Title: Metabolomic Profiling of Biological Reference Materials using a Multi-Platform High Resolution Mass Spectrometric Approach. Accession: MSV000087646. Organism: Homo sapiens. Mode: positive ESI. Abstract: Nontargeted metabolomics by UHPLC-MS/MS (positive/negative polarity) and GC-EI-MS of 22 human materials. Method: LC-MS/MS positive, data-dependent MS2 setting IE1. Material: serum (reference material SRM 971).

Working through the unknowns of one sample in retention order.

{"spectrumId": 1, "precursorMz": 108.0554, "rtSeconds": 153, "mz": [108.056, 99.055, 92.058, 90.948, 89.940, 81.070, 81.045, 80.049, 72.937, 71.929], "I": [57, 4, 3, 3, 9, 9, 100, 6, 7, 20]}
Ion C5H6N3+, likely [M+H]+ of C5H5N3; structure open.
Assigned peaks: 108.056 C5H6N3+ precursor; 81.045 C4H5N2+ (HCN lost)
Candidates for C5H5N3 [M+H]+, with the chance of each: 2-(1H-pyrazol-5-yl)acetonitrile, N#CCc1ccn[nH]1 0.07; 2-(1H-imidazol-5-yl)acetonitrile, N#CCc1cnc[nH]1 0.07; something else 0.86

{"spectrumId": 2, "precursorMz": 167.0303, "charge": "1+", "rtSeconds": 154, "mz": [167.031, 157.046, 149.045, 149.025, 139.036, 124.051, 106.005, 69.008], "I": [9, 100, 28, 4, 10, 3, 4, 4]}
Precursor loses CO to 139.036. No confident formula. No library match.

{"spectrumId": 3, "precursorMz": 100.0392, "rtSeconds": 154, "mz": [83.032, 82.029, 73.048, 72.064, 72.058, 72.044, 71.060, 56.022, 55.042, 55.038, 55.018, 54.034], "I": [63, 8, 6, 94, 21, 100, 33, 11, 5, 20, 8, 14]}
Ion C4H6NO2+, likely [M+H]+ of C4H5NO2; structure open.

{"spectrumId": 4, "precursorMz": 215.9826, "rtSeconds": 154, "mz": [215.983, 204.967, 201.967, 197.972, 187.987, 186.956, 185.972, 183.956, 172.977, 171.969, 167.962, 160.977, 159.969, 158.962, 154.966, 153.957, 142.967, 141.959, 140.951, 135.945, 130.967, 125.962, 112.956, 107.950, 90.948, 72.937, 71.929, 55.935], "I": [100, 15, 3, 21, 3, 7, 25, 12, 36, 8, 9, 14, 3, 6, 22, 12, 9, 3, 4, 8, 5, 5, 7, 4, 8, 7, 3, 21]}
Likely inorganic or metal-containing ion.

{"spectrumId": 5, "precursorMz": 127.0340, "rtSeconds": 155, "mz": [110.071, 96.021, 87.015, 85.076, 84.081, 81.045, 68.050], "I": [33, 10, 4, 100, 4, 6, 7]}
Small ions: 81.045 C4H5N2+, 68.050 C4H6N+. No confident formula. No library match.

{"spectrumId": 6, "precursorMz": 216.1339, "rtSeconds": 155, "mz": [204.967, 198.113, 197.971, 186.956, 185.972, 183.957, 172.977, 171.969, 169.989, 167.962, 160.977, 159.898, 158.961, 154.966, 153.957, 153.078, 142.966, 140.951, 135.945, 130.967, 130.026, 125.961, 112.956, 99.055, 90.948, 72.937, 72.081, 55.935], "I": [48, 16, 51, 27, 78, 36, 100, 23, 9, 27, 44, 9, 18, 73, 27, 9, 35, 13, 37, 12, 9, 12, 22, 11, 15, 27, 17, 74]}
Best ion formula, uncertain: C9H18N3O3+. Another ion of the same compound would help confirm this. Much of the strong signal is not assigned to this ion.

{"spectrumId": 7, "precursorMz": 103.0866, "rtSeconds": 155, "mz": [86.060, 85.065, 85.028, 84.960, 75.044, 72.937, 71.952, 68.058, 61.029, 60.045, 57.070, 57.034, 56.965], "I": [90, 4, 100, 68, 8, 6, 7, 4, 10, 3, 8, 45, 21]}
Best ion formula, uncertain: C4H11N2O+.

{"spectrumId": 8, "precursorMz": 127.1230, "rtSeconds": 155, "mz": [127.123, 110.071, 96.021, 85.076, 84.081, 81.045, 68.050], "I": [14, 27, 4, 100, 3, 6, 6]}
Likely N,N'-Diisopropylcarbodiimide, CC(C)N=C=NC(C)C (C7H14N2, [M+H]+). Likely class: Organonitrogen compounds.
Assigned peaks: 127.123 C7H15N2+ precursor; 85.076 C4H9N2+ (C3H6 lost); 68.050 C4H6N+ (C3H9N lost)
Candidates for C7H14N2 [M+H]+, with the chance of each: N,N'-Diisopropylcarbodiimide, CC(C)N=C=NC(C)C 0.72; something else 0.28

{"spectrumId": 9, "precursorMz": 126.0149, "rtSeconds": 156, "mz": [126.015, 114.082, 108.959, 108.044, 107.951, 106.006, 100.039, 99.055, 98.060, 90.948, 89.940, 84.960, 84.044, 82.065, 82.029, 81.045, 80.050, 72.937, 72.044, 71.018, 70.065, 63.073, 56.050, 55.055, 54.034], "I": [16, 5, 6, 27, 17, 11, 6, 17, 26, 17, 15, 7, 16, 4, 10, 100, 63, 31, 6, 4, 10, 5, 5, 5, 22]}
Small ions: 54.034 C3H4N+. No confident formula. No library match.

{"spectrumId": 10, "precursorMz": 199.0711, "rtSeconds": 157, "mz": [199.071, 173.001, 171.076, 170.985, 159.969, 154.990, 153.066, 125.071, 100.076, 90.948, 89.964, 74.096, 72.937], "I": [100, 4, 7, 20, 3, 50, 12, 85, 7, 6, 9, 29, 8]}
Composition C8H11N2O4+; not identified further. This scan alone may not settle the call.

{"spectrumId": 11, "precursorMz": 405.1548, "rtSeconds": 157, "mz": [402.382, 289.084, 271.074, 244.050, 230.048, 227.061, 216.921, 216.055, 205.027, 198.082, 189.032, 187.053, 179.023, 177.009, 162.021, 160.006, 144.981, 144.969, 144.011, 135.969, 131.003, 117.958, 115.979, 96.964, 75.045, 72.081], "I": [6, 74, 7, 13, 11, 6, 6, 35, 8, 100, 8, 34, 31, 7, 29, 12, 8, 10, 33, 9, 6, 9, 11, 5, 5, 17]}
Probably not a sample metabolite as such: iron adduct ion, FeC15H34O7Na+.

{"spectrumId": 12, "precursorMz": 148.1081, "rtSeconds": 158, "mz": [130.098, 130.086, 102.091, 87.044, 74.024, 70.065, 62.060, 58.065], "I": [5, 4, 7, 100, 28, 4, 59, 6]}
Ion C5H14N3O2+, likely [M+H]+ of C5H13N3O2; structure open.
Assigned peaks: 130.098 C5H12N3O+ (H2O lost); 87.044 C4H7O2+ (CH7N3 lost); 74.024 C2H4NO2+ (C3H10N2 lost); 62.060 C2H8NO+ (C3H6N2O lost); 58.065 C3H8N+ (C2H6N2O2 lost)

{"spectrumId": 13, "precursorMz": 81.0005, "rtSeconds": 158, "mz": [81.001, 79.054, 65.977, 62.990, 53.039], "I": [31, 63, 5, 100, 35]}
Likely methanesulfinic acid, CS(=O)O (CH4O2S, [M+H]+).
Assigned peaks: 81.001 CH5O2S+ precursor; 62.990 CH3OS+ (H2O lost)
Candidates for CH4O2S [M+H]+, with the chance of each: methanesulfinic acid, CS(=O)O 0.71; something else 0.29

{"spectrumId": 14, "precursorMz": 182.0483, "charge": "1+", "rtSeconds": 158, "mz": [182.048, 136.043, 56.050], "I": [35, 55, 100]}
[M+H]+ of C5H11NO4S; probably methionine sulfone, CS(=O)(=O)CCC(N)C(=O)O or a near isomer.
Assigned peaks: 182.048 C5H12NO4S+ precursor; 136.043 C4H10NO2S+ (CH2O2 lost); 56.050 C3H6N+ (C2H6O4S lost)
Candidates for C5H11NO4S [M+H]+, with the chance of each: methionine sulfone, CS(=O)(=O)CCC(N)C(=O)O 0.43; something else 0.57

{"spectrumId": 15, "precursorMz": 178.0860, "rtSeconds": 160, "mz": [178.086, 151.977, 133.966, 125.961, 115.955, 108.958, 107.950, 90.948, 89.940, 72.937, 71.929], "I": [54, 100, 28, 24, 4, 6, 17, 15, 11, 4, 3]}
Best ion formula, uncertain: C10H12NO2+. Much of the strong signal is not assigned to this ion.

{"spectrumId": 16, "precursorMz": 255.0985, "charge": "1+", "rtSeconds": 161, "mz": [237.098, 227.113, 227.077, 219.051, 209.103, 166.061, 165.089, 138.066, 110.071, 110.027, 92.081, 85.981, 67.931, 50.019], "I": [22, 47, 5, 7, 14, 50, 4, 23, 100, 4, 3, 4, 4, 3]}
Small ions: 138.066 C6H8N3O+, 110.071 C5H8N3+. Possible markers: 110.071 (histidine immonium). No confident formula. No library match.

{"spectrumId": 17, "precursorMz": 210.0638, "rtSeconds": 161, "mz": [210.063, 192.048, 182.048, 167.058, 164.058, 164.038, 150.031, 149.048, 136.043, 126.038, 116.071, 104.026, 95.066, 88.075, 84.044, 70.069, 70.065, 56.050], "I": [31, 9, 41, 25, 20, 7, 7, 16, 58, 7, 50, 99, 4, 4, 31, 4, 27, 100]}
Precursor loses HNCO to 167.058, CH2O2 to 164.058. Small ions: 116.071 C5H10NO2+, 84.044 C4H6NO+, 70.065 C4H8N+, 56.050 C3H6N+. Possible markers: 84.044 (glutamate or glutamine fragment), 70.065 (proline immonium). No confident formula. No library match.

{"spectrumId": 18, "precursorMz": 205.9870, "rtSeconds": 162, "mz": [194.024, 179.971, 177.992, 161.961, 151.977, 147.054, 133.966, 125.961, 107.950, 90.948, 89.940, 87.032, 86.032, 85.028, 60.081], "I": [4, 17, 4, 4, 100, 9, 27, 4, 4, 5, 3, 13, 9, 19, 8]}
Likely inorganic or metal-containing ion.

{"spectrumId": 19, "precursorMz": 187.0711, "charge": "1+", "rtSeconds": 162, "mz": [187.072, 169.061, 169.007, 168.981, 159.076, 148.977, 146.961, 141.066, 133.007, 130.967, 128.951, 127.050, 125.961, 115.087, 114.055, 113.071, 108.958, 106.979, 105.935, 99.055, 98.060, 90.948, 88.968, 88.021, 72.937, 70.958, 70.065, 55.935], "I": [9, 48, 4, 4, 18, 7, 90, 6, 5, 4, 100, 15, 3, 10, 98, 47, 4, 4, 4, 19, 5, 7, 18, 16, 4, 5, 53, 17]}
Ion C7H11N2O4+, likely [M+H]+ of C7H10N2O4; structure open.
Assigned peaks: 187.072 C7H11N2O4+ precursor; 169.061 C7H9N2O3+ (H2O lost); 159.076 C6H11N2O3+ (CO lost); 141.066 C6H9N2O2+ (CH2O2 lost); 127.050 C5H7N2O2+ (C2H4O2 lost); 115.087 C5H11N2O+ (C2O3 lost); 114.055 C5H8NO2+ (C2H3NO2 lost); 113.071 C5H9N2O+ (C2H2O3 lost); 99.055 C4H7N2O+ (C3H4O3 lost); 98.060 C5H8NO+ (C2H3NO3 lost); 70.065 C4H8N+ (C3H3NO4 lost)
Candidates for C7H10N2O4 [M+H]+, with the chance of each: aspartyl-alanyl-diketopiperazine, CC1NC(=O)C(CC(=O)O)NC1=O 0.17; something else 0.83
